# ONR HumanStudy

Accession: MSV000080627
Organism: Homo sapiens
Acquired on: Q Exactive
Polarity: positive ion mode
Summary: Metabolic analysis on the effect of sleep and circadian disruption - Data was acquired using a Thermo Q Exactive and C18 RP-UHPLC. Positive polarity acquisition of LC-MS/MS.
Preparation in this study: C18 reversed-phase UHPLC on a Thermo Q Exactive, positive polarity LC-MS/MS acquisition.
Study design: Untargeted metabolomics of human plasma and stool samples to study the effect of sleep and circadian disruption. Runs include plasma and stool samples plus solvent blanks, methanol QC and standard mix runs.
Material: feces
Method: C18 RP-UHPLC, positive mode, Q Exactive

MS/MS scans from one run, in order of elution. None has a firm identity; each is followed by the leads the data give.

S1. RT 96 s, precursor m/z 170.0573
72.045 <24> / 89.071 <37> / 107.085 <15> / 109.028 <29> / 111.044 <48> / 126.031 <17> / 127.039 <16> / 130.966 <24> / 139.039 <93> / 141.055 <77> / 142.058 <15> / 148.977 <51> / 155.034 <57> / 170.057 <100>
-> Small ions: 127.039 C6H7O3+, 89.071 C3H9N2O+, 72.045 C3H6NO+. No formula scored well. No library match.

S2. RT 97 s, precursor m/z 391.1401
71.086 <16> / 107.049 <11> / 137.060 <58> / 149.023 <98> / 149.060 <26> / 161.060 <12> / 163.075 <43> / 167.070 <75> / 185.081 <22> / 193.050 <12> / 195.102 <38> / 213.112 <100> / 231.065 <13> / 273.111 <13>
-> Best ion formula, uncertain: C20H23O8+. The call may need more than this one scan. (p = 0.58).
Peak assignments: m/z 273.111 C16H17O4+; m/z 231.065 C13H11O4+; m/z 213.112 C11H17O4+; m/z 195.102 C11H15O3+; m/z 193.050 C10H9O4+; m/z 185.081 C9H13O4+; m/z 167.070 C9H11O3+; m/z 163.075 C10H11O2+; m/z 161.060 C10H9O2+; m/z 149.060 C9H9O2+; m/z 149.023 C8H5O3+; m/z 137.060 C8H9O2+; m/z 107.049 C7H7O+; m/z 71.086 C5H11+

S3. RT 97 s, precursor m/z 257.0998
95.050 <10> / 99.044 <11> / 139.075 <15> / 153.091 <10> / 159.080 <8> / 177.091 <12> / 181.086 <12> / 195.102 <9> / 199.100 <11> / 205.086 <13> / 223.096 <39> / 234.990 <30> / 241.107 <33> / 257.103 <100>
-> Small ions: 95.050 C6H7O+. No formula scored well. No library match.

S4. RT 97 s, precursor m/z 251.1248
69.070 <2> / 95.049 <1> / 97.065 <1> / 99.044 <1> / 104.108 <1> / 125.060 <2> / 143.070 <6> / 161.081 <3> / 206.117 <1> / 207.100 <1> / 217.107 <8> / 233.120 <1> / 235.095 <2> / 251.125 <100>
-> Best ion formula, uncertain: C12H20NaO4+. (p = 0.59).
Peak assignments: m/z 251.125 C12H20NaO4+ precursor; m/z 235.095 C11H16NaO4+ loss of CH4; m/z 207.100 C10H16NaO3+ loss of C2H4O; m/z 161.081 C7H13O4+ loss of C5H7Na; m/z 143.070 C7H11O3+; m/z 125.060 C7H9O2+; m/z 99.044 C5H7O2+; m/z 97.065 C6H9O+; m/z 95.049 C6H7O+; m/z 69.070 C5H9+

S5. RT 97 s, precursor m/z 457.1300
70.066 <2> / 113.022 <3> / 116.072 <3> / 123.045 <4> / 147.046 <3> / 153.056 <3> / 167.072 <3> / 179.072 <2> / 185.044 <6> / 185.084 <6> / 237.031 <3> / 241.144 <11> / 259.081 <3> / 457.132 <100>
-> Small ions: 123.045 C7H7O2+, 116.072 C5H10NO2+, 70.066 C4H8N+. No formula scored well. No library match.

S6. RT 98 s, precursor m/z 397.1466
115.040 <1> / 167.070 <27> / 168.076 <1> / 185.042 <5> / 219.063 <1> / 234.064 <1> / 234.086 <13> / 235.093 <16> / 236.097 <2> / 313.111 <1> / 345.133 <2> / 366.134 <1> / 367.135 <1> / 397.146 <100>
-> Tentatively Dihydrosyringin, COc1cc(CCCO)cc(OC)c1OC1OC(CO)C(O)C(O)C1O or a related isomer (C17H26O9, [M+Na]+). (p = 0.51).
Peak assignments: m/z 397.146 C17H26NaO9+ precursor; m/z 367.135 C16H24NaO8+ loss of CH2O; m/z 235.093 C11H16NaO4+; m/z 234.086 C11H15NaO4+•; m/z 219.063 C10H12NaO4+; m/z 185.042 C6H10NaO5+; m/z 167.070 C9H11O3+
Structure candidates for C17H26O9 [M+Na]+, most likely first: Dihydrosyringin, COc1cc(CCCO)cc(OC)c1OC1OC(CO)C(O)C(O)C1O: 0.41; not listed: 0.59

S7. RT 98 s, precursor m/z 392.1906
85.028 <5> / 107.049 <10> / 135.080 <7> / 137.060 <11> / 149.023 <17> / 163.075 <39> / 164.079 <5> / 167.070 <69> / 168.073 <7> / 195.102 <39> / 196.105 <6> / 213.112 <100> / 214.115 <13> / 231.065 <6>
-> Tentatively Dihydrosyringin, COc1cc(CCCO)cc(OC)c1OC1OC(CO)C(O)C(O)C1O or a related isomer (C17H26O9, [M+NH4]+). (p = 0.62).
Peak assignments: m/z 213.112 C11H17O4+; m/z 195.102 C11H15O3+; m/z 167.070 C9H11O3+; m/z 163.075 C10H11O2+; m/z 149.023 C8H5O3+; m/z 137.060 C8H9O2+; m/z 107.049 C7H7O+; m/z 85.028 C4H5O2+
Structure candidates for C17H26O9 [M+NH4]+, most likely first: Dihydrosyringin, COc1cc(CCCO)cc(OC)c1OC1OC(CO)C(O)C(O)C1O: 0.62; not listed: 0.38

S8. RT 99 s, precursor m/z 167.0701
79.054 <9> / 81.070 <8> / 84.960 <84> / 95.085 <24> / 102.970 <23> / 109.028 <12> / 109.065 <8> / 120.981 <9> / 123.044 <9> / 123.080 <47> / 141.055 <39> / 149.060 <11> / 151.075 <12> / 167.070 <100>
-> C9H11O3+; most likely C9H10O3 as [M+H]+. No structure assigned. (p = 0.82).
Peak assignments: m/z 167.070 C9H11O3+ precursor; m/z 149.060 C9H9O2+ loss of H2O; m/z 141.055 C7H9O3+ loss of C2H2; m/z 123.044 C7H7O2+ loss of C2H4O; m/z 109.065 C7H9O+ loss of C2H2O2; m/z 109.028 C6H5O2+ loss of C3H6O; m/z 95.085 C7H11+ loss of C2O3; m/z 81.070 C6H9+ loss of C3H2O3; m/z 79.054 C6H7+ loss of C3H4O3
Structure candidates for C9H10O3 [M+H]+, most likely first: methyltetrahydrophthalic anhydride, CC12CC=CCC1C(=O)OC2=O: 0.07; 5-cyclopropyl-2-methylfuran-3-carboxylic acid, Cc1oc(C2CC2)cc1C(=O)O: 0.03; not listed: 0.90
